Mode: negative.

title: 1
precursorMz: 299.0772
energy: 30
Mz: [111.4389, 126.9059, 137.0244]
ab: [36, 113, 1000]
annotation: [null, null, "C7H5O3-"]
ID: C13H15O8-; most likely C13H16O8 as [M-H]-. No structure assigned. This scan alone may not settle the call. Elutes at 1.6 min.

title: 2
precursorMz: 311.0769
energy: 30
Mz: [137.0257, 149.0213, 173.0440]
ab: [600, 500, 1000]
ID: Ion formula C14H15O8-; adduct and structure open. This scan alone may not settle the call. Elutes at 1.7 min.

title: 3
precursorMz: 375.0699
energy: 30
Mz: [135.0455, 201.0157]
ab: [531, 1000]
annotation: ["C8H7O2-", "C9H6NaO4-"]
ID: Likely Chlorogenic Acid, O=C(C=Cc1ccc(O)c(O)c1)OC1CC(O)(C(=O)O)CC(O)C1O or a close isomer (C16H18O9, [M+Na-2H]-). Another ion of the same compound would help confirm this. Elutes at 1.8 min.

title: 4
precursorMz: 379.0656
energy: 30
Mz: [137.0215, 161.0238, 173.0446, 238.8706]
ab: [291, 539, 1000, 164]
annotation: ["C5H6NaO3-", "C9H5O3-", "C7H9O5-", null]
ID: Best ion formula, uncertain: C15H16NaO10-. Another ion of the same compound would help confirm this. Elutes at 1.8 min.

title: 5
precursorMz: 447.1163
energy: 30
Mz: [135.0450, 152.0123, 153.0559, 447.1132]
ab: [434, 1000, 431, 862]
annotation: ["C8H7O2-", "C7H4O4-•", "C8H9O3-", "C18H23O13- (precursor)"]
ID: C18H23O13-; most likely C18H24O13 as [M-H]-. No structure assigned. This scan alone may not settle the call. Elutes at 1.8 min.
Candidates for C18H24O13 [M-H]-, with the chance of each: O=C(O)c1cc(OC2OC(CO)C(O)C(O)C2OC2OCC(O)(CO)C2O)ccc1O 29%; other 71%

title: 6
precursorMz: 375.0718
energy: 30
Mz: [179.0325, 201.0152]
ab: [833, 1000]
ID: Best ion formula, uncertain: C16H16NaO9-. Another ion of the same compound would help confirm this. Elutes at 1.8 min.

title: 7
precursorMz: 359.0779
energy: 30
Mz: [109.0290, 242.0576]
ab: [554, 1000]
annotation: ["C6H5O2-", "C14H10O4-•"]
ID: Ion formula C18H15O8-; adduct and structure open. Elutes at 1.8 min.

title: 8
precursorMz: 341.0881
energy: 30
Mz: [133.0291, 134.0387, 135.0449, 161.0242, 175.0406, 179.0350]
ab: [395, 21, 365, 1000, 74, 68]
annotation: ["C8H5O2-", null, "C8H7O2-", "C9H5O3-", "C10H7O3-", "C9H7O4-"]
ID: Tentatively O=C(C=Cc1ccc(O)c(O)c1)OC1C(O)C(O)OC(CO)C1O or a related isomer (C15H18O9, [M-H]-). Elutes at 1.8 min.
Candidates for C15H18O9 [M-H]-, with the chance of each: O=C(C=Cc1ccc(O)c(O)c1)OC1C(O)OC(CO)C(O)C1O 8%; O=C(C=Cc1ccc(O)c(O)c1)OC1C(O)C(O)OC(CO)C1O 5%; Caffeic acid hexoside, O=C(C=Cc1ccc(O)c(O)c1)OC1OC(CO)C(O)C(O)C1O 3%; other 84%

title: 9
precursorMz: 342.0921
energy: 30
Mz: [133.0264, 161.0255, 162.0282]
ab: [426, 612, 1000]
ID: Ion formula C15H17O9-; adduct and structure open. What was isolated is the M+1 isotope of that ion. Elutes at 1.8 min.

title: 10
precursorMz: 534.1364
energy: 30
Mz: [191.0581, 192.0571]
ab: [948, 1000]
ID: C25H25O13-; most likely C25H26O13 as [M-H]-. No structure assigned. Class: Organooxygen compounds. What was isolated is the M+1 isotope of that ion. Elutes at 1.9 min.

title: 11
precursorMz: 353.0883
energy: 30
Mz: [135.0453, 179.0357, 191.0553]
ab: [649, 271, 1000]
annotation: ["C8H7O2- from *C=Cc1ccc(O)c(O)c1", "C9H7O4- caffeate", "C7H11O6- quinate"]
ID: Likely Chlorogenic Acid, O=C(C=Cc1ccc(O)c(O)c1)OC1CC(O)(C(=O)O)CC(O)C1O (C16H18O9, [M-H]-). Elutes at 1.9 min.
Candidates for C16H18O9 [M-H]-, with the chance of each: Chlorogenic Acid, O=C(C=Cc1ccc(O)c(O)c1)OC1CC(O)(C(=O)O)CC(O)C1O 86%; Cryptochlorogenic acid, O=C(C=Cc1ccc(O)c(O)c1)OC1C(O)CC(O)(C(=O)O)CC1O 4%; other 10%

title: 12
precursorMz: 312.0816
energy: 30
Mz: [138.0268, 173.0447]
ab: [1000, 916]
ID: Ion formula C14H15O8-; adduct and structure open. What was isolated is the M+1 isotope of that ion. Elutes at 2.0 min.

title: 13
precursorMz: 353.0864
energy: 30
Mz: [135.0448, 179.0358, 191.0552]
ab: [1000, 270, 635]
annotation: ["C8H7O2- from *C=Cc1ccc(O)c(O)c1", null, "C7H11O6- quinate"]
ID: Likely Chlorogenic Acid, O=C(C=Cc1ccc(O)c(O)c1)OC1CC(O)(C(=O)O)CC(O)C1O (C16H18O9, [M-H]-). Elutes at 2.0 min.
Candidates for C16H18O9 [M-H]-, with the chance of each: Chlorogenic Acid, O=C(C=Cc1ccc(O)c(O)c1)OC1CC(O)(C(=O)O)CC(O)C1O 86%; Cryptochlorogenic acid, O=C(C=Cc1ccc(O)c(O)c1)OC1C(O)CC(O)(C(=O)O)CC1O 4%; other 10%

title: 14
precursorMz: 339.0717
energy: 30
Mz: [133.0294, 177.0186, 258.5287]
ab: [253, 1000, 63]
annotation: ["C8H5O2-", "C9H5O4-", null]
ID: Tentatively Esculin, O=c1ccc2cc(OC3OC(CO)C(O)C(O)C3O)c(O)cc2o1 or a related isomer (C15H16O9, [M-H]-). The spectrum may be mixed. Elutes at 2.0 min.
Candidates for C15H16O9 [M-H]-, with the chance of each: Esculin, O=c1ccc2cc(OC3OC(CO)C(O)C(O)C3O)c(O)cc2o1 52%; Cichoriin, O=c1ccc2cc(O)c(OC3OC(CO)C(O)C(O)C3O)cc2o1 6%; Daphnin, O=c1ccc2ccc(OC3OC(CO)C(O)C(O)C3O)c(O)c2o1 4%; other 38%

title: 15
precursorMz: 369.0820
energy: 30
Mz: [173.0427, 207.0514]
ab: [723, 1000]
annotation: [null, "C7H11O7-"]
ID: Ion formula C16H17O10-; adduct and structure open. This scan alone may not settle the call. Elutes at 2.0 min.

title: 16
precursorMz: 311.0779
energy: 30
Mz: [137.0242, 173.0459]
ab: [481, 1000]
annotation: ["C7H5O3-", "C7H9O5-"]
ID: Ion formula C14H15O8-; adduct and structure open. Elutes at 2.1 min.

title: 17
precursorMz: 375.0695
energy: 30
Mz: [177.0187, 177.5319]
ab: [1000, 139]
annotation: ["C9H5O4-", null]
ID: Tentatively Cryptochlorogenic acid, O=C(C=Cc1ccc(O)c(O)c1)OC1C(O)CC(O)(C(=O)O)CC1O (C16H18O9, [M+Na-2H]-). Class: Organooxygen compounds. Another ion of the same compound would help confirm this. Elutes at 2.1 min.

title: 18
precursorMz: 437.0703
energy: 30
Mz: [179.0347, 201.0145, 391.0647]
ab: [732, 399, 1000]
annotation: ["C9H7O4-", null, "C16H16NaO10-"]
ID: Best ion formula, uncertain: C17H18NaO12-. Another ion of the same compound would help confirm this. Elutes at 2.1 min.

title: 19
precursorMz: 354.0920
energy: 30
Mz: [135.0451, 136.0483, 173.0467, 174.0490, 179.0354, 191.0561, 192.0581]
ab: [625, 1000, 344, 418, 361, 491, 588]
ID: Ion formula C16H17O9-; adduct and structure open. Class: Cinnamic acids and derivatives. What was isolated is the M+1 isotope of that ion. Elutes at 2.1 min.

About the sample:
Species: Ipomoea batatas
Acquired on: Shimadzu LCMS-9030
Strain: Blesbok
Method: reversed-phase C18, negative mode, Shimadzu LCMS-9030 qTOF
Material: leaves
Extract: 80% methanol
This injection: number: 1
Dataset: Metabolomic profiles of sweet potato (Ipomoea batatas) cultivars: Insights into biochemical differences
